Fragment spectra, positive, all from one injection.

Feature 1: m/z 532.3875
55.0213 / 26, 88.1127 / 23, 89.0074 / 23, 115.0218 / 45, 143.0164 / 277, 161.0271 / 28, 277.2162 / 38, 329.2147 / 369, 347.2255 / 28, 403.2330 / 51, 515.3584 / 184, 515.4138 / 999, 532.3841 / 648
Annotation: Tentative composition C28H54NO8+. It comes off at 759 s.

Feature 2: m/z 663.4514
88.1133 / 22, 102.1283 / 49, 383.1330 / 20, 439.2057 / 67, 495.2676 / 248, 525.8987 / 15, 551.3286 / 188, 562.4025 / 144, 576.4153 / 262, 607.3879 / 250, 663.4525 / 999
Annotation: Composition C42H64O4P+; not identified further. It comes off at 803 s.

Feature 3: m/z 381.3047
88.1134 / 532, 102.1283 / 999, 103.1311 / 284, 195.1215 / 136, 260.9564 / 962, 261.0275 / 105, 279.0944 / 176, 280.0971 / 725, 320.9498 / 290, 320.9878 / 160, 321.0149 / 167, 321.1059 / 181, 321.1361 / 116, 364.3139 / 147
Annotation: By mass alone: 102.1283 C6H16N+, 88.1134 C5H14N+. It comes off at 964 s.

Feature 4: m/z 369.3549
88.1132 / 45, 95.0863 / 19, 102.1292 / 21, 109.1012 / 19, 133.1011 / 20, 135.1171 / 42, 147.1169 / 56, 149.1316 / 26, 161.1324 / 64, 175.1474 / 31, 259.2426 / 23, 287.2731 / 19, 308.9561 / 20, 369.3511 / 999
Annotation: By mass alone: 161.1324 C12H17+, 147.1169 C11H15+, 135.1171 C10H15+, 133.1011 C10H13+, 109.1012 C8H13+, 95.0863 C7H11+, 88.1132 C5H14N+. It comes off at 901 s.

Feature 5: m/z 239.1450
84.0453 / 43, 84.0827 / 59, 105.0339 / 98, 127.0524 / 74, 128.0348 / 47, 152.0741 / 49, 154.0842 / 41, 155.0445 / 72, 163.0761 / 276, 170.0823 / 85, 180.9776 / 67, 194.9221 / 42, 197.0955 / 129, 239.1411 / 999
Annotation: Unknown. It comes off at 1093 s.

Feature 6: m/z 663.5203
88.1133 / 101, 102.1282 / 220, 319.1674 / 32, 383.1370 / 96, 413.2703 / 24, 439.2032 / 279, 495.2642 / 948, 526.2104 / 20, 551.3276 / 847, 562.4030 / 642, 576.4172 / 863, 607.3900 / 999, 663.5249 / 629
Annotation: By mass alone: 102.1282 C6H16N+, 88.1133 C5H14N+. It comes off at 1001 s.

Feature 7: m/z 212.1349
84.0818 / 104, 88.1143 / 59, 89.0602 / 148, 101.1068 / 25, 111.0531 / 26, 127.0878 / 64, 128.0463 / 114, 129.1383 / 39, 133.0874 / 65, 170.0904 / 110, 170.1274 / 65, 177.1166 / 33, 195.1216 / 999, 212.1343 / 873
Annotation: No confident match or formula. It comes off at 1184 s.

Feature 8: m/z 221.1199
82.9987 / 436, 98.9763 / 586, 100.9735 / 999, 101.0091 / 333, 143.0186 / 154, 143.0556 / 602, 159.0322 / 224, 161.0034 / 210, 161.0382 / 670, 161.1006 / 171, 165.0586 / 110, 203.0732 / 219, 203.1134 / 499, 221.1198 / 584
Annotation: Mass differences fit C4H8 to 165.0586, C2H4O2 to 161.1006. It comes off at 1117 s.

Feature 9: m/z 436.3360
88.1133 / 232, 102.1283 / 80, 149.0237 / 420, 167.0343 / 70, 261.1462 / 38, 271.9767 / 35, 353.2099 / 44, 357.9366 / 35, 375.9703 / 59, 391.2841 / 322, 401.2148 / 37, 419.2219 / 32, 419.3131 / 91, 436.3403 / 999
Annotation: Mass differences fit NH3 to 419.3131. By mass alone: 102.1283 C6H16N+, 88.1133 C5H14N+. It comes off at 715 s.

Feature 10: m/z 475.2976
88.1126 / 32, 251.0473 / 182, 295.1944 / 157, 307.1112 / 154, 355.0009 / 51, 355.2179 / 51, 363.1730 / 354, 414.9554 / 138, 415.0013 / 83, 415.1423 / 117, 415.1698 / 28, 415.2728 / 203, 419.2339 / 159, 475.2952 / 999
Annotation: Tentative composition C28H44O4P+. The call may need more than this one scan. (p = 0.56). It comes off at 941 s.
Candidates for C28H43O4P [M+H]+, with the chance of each: 19% bis(2,4-ditert-butylphenyl) hydrogen phosphate, CC(C)(C)c1ccc(OP(=O)(O)Oc2ccc(C(C)(C)C)cc2C(C)(C)C)c(C(C)(C)C)c1; 3% bis(3,5-ditert-butyl-4-hydroxyphenyl)phosphinic acid, CC(C)(C)c1cc(P(=O)(O)c2cc(C(C)(C)C)c(O)c(C(C)(C)C)c2)cc(C(C)(C)C)c1O; 3% CC(C)(C)c1cc(-c2cc(C(C)(C)C)cc(C(C)(C)C)c2OP(O)O)c(O)c(C(C)(C)C)c1; 3% bis(3,5-ditert-butylphenyl) hydrogen phosphate, CC(C)(C)c1cc(OP(=O)(O)Oc2cc(C(C)(C)C)cc(C(C)(C)C)c2)cc(C(C)(C)C)c1; 72% none of these
Annotated peaks: 475.2952: precursor; 419.2339: C24H36O4P+ (loss of C4H8); 363.1730: C20H28O4P+; 307.1112: C16H20O4P+; 251.0473: C12H12O4P+

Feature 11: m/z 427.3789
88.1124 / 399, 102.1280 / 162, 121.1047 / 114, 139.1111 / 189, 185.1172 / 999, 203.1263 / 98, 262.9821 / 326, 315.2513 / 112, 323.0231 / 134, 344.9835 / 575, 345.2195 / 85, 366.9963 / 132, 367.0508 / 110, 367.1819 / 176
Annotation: By mass alone: 102.1280 C6H16N+, 88.1124 C5H14N+. It comes off at 820 s.

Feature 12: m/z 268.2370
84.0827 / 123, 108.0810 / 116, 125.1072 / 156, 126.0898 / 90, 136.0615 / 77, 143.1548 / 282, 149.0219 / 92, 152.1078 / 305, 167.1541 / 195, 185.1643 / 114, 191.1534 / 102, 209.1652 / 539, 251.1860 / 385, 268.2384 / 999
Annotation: Mass differences fit C3H9N to 209.1652. By mass alone: 143.1548 C8H19N2+, 125.1072 C7H13N2+, 108.0810 C7H10N+. It comes off at 753 s.

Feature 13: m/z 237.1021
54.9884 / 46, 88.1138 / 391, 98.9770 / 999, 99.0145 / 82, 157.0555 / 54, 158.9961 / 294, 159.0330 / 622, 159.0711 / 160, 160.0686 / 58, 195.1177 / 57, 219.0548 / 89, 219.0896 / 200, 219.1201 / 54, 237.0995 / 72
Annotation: Likely metal adduct ion. (p = 0.64). It comes off at 1077 s.

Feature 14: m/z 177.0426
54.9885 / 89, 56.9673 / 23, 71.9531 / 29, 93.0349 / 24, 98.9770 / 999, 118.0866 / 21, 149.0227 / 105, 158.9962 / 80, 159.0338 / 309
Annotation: Likely metal adduct ion. (p = 0.84). It comes off at 1080 s.

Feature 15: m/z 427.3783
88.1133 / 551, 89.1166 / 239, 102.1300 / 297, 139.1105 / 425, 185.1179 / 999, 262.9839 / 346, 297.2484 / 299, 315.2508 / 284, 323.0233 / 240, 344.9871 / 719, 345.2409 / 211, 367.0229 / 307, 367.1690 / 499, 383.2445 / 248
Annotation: Tentative composition C26H51O4+. It comes off at 718 s.

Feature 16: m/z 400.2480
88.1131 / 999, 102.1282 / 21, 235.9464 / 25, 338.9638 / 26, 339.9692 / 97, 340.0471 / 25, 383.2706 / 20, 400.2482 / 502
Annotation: Tentative formulas, best first: C24H34NO4+ (45% of fragment height). By mass alone: 88.1131 C5H14N+. It comes off at 945 s.

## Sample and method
Organism or sample type: Rattus norvegicus
Study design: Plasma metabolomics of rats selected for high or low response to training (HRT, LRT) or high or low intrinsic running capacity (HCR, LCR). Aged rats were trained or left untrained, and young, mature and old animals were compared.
Sample metadata: material: plasma; method: RP LC-QTOF
Study: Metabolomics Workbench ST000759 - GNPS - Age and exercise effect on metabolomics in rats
